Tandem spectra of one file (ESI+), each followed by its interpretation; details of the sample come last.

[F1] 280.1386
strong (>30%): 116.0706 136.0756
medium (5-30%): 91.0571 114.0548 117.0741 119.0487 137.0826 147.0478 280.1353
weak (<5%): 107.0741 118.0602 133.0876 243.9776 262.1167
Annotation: Best ion formula, uncertain: C11H22NO7+. A better scan would help confirm this. Estimated probability 0.57. Observed at 61 s.
Assigned peaks: 114.0548 = C5H8NO2+; 116.0706 = C5H10NO2+; 119.0487 = C8H7O+; 136.0756 = C8H10NO+; 137.0826 = C8H11NO+•

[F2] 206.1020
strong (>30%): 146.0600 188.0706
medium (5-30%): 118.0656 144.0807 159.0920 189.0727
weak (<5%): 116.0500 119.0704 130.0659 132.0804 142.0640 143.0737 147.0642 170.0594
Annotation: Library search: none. No confident formula. Small ions: 118.0656 C8H8N+. Observed at 69 s.

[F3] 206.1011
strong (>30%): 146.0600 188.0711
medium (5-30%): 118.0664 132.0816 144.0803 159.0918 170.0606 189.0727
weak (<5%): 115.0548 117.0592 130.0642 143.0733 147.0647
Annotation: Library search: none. No confident formula. Small ions: 144.0803 C10H10N+, 132.0816 C9H10N+. Observed at 71 s.

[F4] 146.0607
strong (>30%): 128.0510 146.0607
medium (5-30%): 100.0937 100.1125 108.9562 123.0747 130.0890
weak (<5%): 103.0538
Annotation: Composition C9H8NO+; not identified further. A better scan would help confirm this. Observed at 51 s.

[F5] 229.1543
strong (>30%): 86.0962 116.0707 229.1517
medium (5-30%): 87.0997 102.0530 114.9725 117.0778 163.0213 163.9412 181.9475 182.9845 183.1113 185.1700 211.1059
Annotation: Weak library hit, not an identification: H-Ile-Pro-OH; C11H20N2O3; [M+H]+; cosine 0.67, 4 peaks. Formula candidates: C11H21N2O3+ (34% of fragment height). Precursor loses C2H6O to 183.1113. Small ions: 116.0707 C5H10NO2+, 86.0962 C5H12N+. Observed at 70 s.

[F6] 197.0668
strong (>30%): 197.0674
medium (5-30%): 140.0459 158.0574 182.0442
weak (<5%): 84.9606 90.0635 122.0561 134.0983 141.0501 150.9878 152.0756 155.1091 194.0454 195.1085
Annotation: Likely formula C7H8N4O3 ([M+H]+, ion C7H9N4O3+). A better scan would help confirm this. Estimated probability 0.89. Observed at 67 s.
Possible structures for C7H8N4O3 [M+H]+ (probability): 1,9-dimethyluric acid, Cn1c(=O)[nH]c2c([nH]c(=O)n2C)c1=O (0.28); 1,7-dimethyluric acid, Cn1c(=O)[nH]c2[nH]c(=O)n(C)c2c1=O (0.28); 1,3-dimethyluric acid, Cn1c(=O)c2[nH]c(=O)[nH]c2n(C)c1=O (0.03); something else (0.41)
Assigned peaks: 140.0459 = C5H6N3O2+; 182.0442 = C6H6N4O3+•; 197.0674 = precursor

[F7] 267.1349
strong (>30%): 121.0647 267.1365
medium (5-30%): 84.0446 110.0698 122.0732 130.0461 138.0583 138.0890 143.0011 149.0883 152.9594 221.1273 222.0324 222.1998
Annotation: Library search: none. Formula candidates: C13H19N2O4+ (33% of fragment height). The first would be C13H18N2O4 as [M+H]+. Assuming C13H19N2O4+: main product ions: 121.0647 C8H9O+, 84.0446 C4H6NO+. Observed at 55 s.

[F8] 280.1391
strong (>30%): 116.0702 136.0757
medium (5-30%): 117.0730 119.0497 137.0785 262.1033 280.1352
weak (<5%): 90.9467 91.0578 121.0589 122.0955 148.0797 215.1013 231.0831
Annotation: Best ion formula, uncertain: C11H22NO7+. A better scan would help confirm this. Estimated probability 0.80. Observed at 62 s.
Assigned peaks: 116.0702 = C5H10NO2+; 119.0497 = C8H7O+; 122.0955 = C8H12N+; 136.0757 = C8H10NO+

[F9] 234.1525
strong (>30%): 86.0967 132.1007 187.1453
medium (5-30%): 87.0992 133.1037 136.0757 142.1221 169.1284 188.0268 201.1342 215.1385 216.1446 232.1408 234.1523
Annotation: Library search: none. No confident formula. Small ions: 86.0967 C5H12N+. Observed at 49 s.

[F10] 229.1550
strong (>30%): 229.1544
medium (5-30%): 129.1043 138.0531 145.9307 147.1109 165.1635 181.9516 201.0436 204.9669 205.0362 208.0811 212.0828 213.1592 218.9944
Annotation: Composition C11H21N2O3+; not identified further. A better scan would help confirm this. Observed at 51 s.

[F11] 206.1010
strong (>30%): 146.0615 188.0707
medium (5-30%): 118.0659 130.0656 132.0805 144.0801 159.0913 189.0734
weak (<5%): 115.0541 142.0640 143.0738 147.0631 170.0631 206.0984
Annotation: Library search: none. No confident formula. Small ions: 144.0801 C10H10N+, 132.0805 C9H10N+, 130.0656 C9H8N+, 118.0659 C8H8N+. Observed at 70 s.

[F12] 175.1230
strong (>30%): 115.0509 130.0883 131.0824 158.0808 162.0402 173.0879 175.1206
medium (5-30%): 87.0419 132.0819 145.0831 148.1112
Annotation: Best ion formula, uncertain: C11H15N2+. Observed at 59 s.

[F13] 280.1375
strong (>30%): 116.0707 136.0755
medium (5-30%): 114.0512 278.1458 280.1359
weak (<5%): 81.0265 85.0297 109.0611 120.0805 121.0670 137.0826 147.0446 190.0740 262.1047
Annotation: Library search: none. Formula candidates: C15H22NO2S+ (45% of fragment height). Small ions: 116.0707 C5H10NO2+. Observed at 57 s.

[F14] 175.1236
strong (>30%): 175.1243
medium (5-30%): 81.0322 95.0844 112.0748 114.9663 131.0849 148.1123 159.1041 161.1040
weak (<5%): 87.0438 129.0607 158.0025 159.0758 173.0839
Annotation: Best ion formula, uncertain: C11H15N2+. Possibly formed in the source. Observed at 62 s.

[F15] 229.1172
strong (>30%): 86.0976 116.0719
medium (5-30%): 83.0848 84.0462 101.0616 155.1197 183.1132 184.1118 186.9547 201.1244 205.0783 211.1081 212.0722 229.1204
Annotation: Composition C10H17N2O4+; not identified further. A better scan would help confirm this. Observed at 67 s.

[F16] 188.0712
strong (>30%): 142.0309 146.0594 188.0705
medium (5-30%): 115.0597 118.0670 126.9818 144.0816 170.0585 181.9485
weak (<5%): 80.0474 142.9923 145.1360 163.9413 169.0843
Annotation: Composition C11H10NO2+; not identified further. Observed at 69 s.

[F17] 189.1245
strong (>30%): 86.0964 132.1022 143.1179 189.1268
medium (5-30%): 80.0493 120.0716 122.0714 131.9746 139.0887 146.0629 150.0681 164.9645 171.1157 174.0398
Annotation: Likely formula C8H16N2O3 ([M+H]+, ion C8H17N2O3+). A better scan would help confirm this. Estimated probability 0.91. Observed at 50 s.
Possible structures for C8H16N2O3 [M+H]+ (probability): Gly-Leu, CC(C)CC(NC(=O)CN)C(=O)O (0.30); something else (0.70)
Assigned peaks: 80.0493 = C5H6N+; 86.0964 = C5H12N+; 132.1022 = C6H14NO2+; 143.1179 = C7H15N2O+

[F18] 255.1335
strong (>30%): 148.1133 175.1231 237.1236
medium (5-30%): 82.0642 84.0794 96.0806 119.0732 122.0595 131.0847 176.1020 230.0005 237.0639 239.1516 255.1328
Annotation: Best ion formula, uncertain: C12H19N2O4+. A better scan would help confirm this. Observed at 59 s.

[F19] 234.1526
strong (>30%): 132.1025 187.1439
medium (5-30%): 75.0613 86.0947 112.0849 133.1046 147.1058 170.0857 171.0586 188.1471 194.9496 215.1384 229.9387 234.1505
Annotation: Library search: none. No confident formula. Small ions: 132.1025 C6H14NO2+. Observed at 49 s.

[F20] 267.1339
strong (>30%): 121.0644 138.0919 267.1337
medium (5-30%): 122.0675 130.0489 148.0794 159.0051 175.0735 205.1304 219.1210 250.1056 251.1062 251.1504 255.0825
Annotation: Likely formula C13H18N2O4 ([M+H]+, ion C13H19N2O4+). A better scan would help confirm this. Estimated probability 0.76. Observed at 55 s.
Possible structures for C13H18N2O4 [M+H]+ (probability): gamma-glutamyltyramine, NC(CCC(=O)NCCc1ccc(O)cc1)C(=O)O (0.15); NC(=O)CCC(NCCc1ccc(O)cc1)C(=O)O (0.03); something else (0.82)
Assigned peaks: 121.0644 = C8H9O+; 138.0919 = C8H12NO+; 267.1337 = precursor

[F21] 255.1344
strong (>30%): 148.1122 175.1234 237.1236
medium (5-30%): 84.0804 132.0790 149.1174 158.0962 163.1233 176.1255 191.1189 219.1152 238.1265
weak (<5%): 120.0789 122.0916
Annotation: [M+H]+ of C12H18N2O4; probably pyrraline, NC(CCCCn1c(C=O)ccc1CO)C(=O)O or a near isomer. Class: Carboxylic acids and derivatives. Estimated probability 0.78. Observed at 61 s.
Possible structures for C12H18N2O4 [M+H]+ (probability): pyrraline, NC(CCCCn1c(C=O)ccc1CO)C(=O)O (0.42); NC(CCCCc1cc(CO)[nH]c1C=O)C(=O)O (0.04); something else (0.54)
Assigned peaks: 84.0804 = C5H10N+; 148.1122 = C10H14N+; 158.0962 = C11H12N+; 163.1233 = C10H15N2+; 175.1234 = C11H15N2+; 191.1189 = C11H15N2O+; 237.1236 = C12H17N2O3+

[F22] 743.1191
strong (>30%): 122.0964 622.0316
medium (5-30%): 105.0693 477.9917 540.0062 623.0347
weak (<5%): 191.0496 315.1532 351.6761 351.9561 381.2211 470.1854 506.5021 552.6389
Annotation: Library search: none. No confident formula. Small ions: 122.0964 C8H12N+, 105.0693 C8H9+. Observed at 54 s.

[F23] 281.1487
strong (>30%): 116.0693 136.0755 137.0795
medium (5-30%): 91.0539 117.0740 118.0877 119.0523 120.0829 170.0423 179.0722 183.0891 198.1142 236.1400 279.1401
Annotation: Best ion formula, uncertain: C14H21N2O4+. Observed at 56 s.

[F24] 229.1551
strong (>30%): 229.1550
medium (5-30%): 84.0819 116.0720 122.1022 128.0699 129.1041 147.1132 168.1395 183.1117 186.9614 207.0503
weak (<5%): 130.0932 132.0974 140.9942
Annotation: Composition C11H21N2O3+; not identified further. A better scan would help confirm this. Observed at 52 s.

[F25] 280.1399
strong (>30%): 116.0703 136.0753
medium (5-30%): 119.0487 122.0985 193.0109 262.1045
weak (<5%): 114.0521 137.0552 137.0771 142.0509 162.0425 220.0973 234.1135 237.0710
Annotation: Best ion formula, uncertain: C11H22NO7+. A better scan would help confirm this. Estimated probability 0.74. Observed at 62 s.
Assigned peaks: 116.0703 = C5H10NO2+; 119.0487 = C8H7O+; 136.0753 = C8H10NO+

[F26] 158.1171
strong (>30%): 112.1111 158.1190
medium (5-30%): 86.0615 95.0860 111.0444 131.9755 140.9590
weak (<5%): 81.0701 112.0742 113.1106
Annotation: Best ion formula, uncertain: C8H16NO2+. A better scan would help confirm this. Observed at 49 s.

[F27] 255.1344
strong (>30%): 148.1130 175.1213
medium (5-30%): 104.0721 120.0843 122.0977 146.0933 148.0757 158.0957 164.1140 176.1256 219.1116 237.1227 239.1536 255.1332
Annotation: Tentatively pyrraline, NC(CCCCn1c(C=O)ccc1CO)C(=O)O (C12H18N2O4, [M+H]+). A better scan would help confirm this. Estimated probability 0.56. Observed at 60 s.
Possible structures for C12H18N2O4 [M+H]+ (probability): pyrraline, NC(CCCCn1c(C=O)ccc1CO)C(=O)O (0.56); something else (0.44)
Assigned peaks: 148.0757 = C9H10NO+; 148.1130 = C10H14N+; 158.0957 = C11H12N+; 237.1227 = C12H17N2O3+; 255.1332 = precursor

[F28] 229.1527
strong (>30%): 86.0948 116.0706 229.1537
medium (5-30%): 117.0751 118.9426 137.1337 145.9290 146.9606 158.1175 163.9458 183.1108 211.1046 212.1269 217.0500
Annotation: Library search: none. No confident formula. Precursor loses NH3 to 212.1269, C2H6O to 183.1108. Small ions: 116.0706 C5H10NO2+. Observed at 69 s.

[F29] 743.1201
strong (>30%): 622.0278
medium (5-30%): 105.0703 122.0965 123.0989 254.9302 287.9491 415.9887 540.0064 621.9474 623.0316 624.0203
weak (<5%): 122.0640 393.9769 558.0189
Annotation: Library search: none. No confident formula. Small ions: 122.0965 C8H12N+, 105.0703 C8H9+. Observed at 56 s.

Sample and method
Species: Homo sapiens
Instrument: maXis
Study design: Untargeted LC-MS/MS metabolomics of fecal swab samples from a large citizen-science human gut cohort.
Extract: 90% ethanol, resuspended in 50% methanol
Clinical group: healthy
Material: feces
Data set: AmericanGut3K dataset
Tags: Fecal
